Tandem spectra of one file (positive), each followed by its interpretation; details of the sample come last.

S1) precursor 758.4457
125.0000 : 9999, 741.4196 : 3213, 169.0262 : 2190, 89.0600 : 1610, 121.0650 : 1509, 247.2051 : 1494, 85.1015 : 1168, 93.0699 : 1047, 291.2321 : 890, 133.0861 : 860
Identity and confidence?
Losses from the precursor: NH3 to 741.4196. [M+NH4]+ of C35H65O14P; a weak lead is CCCCCCCCCc1ccc(OCCOCCOCCOCCOCCOCCOCCOCCOCCOCCOP(=O)(O)O)cc1 or something close to it. Confidence 0.52. Retention time: 5.8 min.
Structure candidates for C35H65O14P [M+NH4]+, most likely first: 0.32 CCCCCCCCCc1ccc(OCCOCCOCCOCCOCCOCCOCCOCCOCCOCCOP(=O)(O)O)cc1; 0.11 CCCCCCCCCc1ccccc1OCCOCCOCCOCCOCCOCCOCCOCCOCCOCCOP(=O)(O)O; 0.57 none of these

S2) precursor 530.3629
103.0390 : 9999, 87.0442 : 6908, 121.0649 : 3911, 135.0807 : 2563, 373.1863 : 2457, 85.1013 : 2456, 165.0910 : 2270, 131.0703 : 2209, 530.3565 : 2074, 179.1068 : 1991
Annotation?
By mass alone: 131.0703 C6H11O3+, 121.0649 C8H9O+, 103.0390 C4H7O3+, 87.0442 C4H7O2+, 85.1013 C6H13+. Retention time: 6.7 min.

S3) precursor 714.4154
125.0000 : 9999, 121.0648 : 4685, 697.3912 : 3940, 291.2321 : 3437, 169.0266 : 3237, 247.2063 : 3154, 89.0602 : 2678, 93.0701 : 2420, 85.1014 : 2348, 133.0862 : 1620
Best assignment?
Losses from the precursor: NH3 to 697.3912. By mass alone: 133.0862 C6H13O3+, 121.0648 C8H9O+, 93.0701 C7H9+, 89.0602 C4H9O2+, 85.1014 C6H13+. Formula candidates: C33H61N3NaO12+, score 0.10. Retention time: 5.6 min.

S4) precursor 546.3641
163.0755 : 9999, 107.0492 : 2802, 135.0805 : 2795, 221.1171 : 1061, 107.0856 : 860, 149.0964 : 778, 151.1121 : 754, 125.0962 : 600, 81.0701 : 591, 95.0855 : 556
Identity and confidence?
Ion formula probably C28H52NO9+. This scan alone may not settle the call. Confidence 0.70. Retention time: 5.4 min.
Structure candidates for C28H48O9 [M+NH4]+, most likely first: 0.24 CC(=CC(=O)OCCCCCCCCCCC(=O)O)CC1OCC(CC2OC2C(C)C(C)O)C(O)C1O; 0.76 none of these

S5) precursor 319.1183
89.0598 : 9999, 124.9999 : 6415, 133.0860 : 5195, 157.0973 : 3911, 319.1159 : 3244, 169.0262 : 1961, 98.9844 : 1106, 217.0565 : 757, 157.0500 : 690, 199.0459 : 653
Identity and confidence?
By mass alone: 157.0973 C7H13N2O2+, 133.0860 C6H13O3+, 89.0598 C4H9O2+. Retention time: 0.5 min.

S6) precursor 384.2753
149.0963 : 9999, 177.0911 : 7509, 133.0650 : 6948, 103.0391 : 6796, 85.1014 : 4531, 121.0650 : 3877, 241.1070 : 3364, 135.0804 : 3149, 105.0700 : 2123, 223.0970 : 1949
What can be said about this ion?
C21H38NO5+; most likely C21H34O5 as [M+NH4]+. No structure assigned. Confidence 0.89. Retention time: 6.5 min.

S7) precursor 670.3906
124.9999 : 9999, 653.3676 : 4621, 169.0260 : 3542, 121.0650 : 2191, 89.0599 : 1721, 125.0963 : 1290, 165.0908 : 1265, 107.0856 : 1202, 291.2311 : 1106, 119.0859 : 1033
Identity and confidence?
By mass alone: 121.0650 C8H9O+, 119.0859 C9H11+, 107.0856 C8H11+, 89.0599 C4H9O2+. Formula candidates: C36H57NNaO9+, score 0.16. Retention time: 5.7 min.

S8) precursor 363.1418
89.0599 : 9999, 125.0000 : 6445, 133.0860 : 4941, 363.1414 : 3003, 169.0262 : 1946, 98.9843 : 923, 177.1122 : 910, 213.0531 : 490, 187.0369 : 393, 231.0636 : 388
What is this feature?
Tentatively hexaethylene glycol monophosphate, O=P(O)(O)OCCOCCOCCOCCOCCOCCO (C12H27O10P, [M+H]+). Likely class: Organic phosphoric acids and derivatives. Confidence 0.65. Retention time: 0.5 min.
Structure candidates for C12H27O10P [M+H]+, most likely first: 0.65 hexaethylene glycol monophosphate, O=P(O)(O)OCCOCCOCCOCCOCCOCCO; 0.11 bis[2-[2-(2-hydroxyethoxy)ethoxy]ethyl] hydrogen phosphate, O=P(O)(OCCOCCOCCO)OCCOCCOCCO; 0.24 none of these

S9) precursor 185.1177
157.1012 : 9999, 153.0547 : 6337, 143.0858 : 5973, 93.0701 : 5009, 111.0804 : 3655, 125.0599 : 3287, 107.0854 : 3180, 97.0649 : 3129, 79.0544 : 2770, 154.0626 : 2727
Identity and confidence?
C10H17O3+; most likely C10H16O3 as [M+H]+. No structure assigned. Confidence 0.80. Retention time: 4.5 min.

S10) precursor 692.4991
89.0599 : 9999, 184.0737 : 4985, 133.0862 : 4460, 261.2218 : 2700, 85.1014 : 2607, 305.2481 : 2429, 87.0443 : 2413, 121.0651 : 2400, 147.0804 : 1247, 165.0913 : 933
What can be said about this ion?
By mass alone: 133.0862 C6H13O3+, 121.0651 C8H9O+, 89.0599 C4H9O2+, 87.0443 C4H7O2+, 85.1014 C6H13+. Retention time: 6.5 min.

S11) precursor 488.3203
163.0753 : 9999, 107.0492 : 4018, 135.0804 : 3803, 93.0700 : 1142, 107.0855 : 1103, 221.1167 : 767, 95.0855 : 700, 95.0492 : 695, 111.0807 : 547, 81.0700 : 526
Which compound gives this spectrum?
Ion formula probably C23H47NNaO8+. Another ion of the same compound would help confirm this. Confidence 0.51. Retention time: 5.1 min.

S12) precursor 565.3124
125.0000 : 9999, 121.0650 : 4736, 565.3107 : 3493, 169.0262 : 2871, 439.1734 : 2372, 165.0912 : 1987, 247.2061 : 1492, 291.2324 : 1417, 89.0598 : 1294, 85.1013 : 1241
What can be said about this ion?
Ion formula probably C27H50O10P+. Confidence 0.54. Retention time: 5.6 min.
Structure candidates for C27H49O10P [M+H]+, most likely first: 0.10 CCCCCCCCCc1ccccc1OCCOCCOCCOCCOCCOCCOP(=O)(O)O; 0.05 CCCCCCCCCc1ccc(OCCOCCOCCOCCOCCOCCOP(=O)(O)O)cc1; 0.85 none of these

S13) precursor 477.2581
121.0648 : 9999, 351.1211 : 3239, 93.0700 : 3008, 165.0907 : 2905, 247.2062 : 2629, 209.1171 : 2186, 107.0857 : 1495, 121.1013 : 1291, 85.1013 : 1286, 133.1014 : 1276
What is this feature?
By mass alone: 133.1014 C10H13+, 121.0648 C8H9O+, 107.0857 C8H11+, 93.0700 C7H9+, 85.1013 C6H13+. Retention time: 5.4 min.

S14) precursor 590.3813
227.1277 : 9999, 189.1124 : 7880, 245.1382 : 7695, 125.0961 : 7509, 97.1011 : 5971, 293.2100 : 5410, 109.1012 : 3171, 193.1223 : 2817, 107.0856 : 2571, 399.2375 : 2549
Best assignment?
By mass alone: 109.1012 C8H13+, 107.0856 C8H11+, 97.1011 C7H13+. Formula candidates: C30H57NO8P+, score 0.41; C32H52N3O7+, score 0.09. Retention time: 5.1 min.

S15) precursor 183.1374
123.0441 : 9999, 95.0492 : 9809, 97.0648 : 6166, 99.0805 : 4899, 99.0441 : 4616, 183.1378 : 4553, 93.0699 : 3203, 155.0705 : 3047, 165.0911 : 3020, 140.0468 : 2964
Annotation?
Composition C11H19O2+; not identified further. Confidence 0.92. Retention time: 3.2 min.

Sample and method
Organism listed for the study: Homo sapiens
Instrument: Q Exactive
Sample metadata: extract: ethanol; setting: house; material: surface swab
Title: Homechem LCMS data
